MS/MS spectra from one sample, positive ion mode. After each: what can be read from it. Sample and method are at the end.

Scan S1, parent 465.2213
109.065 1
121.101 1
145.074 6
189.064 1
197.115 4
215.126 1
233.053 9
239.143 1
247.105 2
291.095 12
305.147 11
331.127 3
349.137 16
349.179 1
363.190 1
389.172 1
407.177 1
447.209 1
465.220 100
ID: Formula candidates: C21H34N2NaO8+ (91% of fragment height). tR 6.7 min.

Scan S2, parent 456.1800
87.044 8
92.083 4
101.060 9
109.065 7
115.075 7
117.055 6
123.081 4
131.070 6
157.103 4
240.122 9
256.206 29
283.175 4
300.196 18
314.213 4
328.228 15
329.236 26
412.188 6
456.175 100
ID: Low-mass fragments fit 131.070 C6H11O3+, 123.081 C8H11O+, 117.055 C5H9O3+, 115.075 C6H11O2+, 109.065 C7H9O+, 101.060 C5H9O2+, 87.044 C4H7O2+. tR 6.7 min.

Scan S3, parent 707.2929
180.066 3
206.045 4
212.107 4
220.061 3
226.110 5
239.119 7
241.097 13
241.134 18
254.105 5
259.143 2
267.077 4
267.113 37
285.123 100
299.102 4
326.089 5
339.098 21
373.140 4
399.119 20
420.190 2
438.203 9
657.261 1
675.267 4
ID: Ion formula probably C36H43N4O11+. Confidence 0.61. tR 6.7 min.

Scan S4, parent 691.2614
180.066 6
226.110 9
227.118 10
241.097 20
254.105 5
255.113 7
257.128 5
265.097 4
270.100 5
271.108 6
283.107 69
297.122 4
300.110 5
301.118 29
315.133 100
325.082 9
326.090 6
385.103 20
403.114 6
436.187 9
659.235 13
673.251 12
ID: Losses from the precursor: H2O to 673.251, CH4O to 659.235. Ion formula probably C35H39N4O11+. Confidence 0.67. tR 6.8 min.

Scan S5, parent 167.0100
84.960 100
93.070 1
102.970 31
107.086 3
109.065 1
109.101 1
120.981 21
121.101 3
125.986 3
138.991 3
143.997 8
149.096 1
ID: Probably not a sample metabolite as such: calcium adduct ion, CaC3H8N2O2Na+. Confidence 0.86. tR 6.8 min.

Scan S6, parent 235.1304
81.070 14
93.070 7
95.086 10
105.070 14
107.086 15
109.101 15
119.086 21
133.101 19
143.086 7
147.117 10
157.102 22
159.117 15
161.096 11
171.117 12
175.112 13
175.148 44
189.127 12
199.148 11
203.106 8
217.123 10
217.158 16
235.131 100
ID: Ion formula probably C12H20NaO3+. Confidence 0.78. tR 6.8 min.

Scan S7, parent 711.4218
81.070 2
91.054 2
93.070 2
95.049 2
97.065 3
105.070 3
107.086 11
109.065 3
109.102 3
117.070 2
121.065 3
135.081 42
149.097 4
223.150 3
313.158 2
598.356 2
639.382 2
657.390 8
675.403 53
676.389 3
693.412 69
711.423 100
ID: Losses from the precursor: H2O to 693.412, 2 H2O to 675.403, 3 H2O to 657.390. Ion formula probably C40H59N2O9+. Confidence 0.58. tR 6.9 min.

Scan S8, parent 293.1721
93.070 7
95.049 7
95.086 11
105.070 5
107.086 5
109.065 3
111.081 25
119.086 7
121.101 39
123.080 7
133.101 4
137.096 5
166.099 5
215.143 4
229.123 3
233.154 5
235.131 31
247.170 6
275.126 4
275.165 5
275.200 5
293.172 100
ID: Ion C15H26NaO4+, likely [M+Na]+ of C15H26O4; structure open. Confidence 0.88. tR 6.9 min.

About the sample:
Sample origin: Pseudo-nitzschia delicatissima
MS platform: Q-Exactive
Preparation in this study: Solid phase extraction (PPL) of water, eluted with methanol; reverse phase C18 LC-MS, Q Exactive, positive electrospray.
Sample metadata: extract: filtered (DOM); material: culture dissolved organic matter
Study: Pseudonitzschia Metabolomes
MassIVE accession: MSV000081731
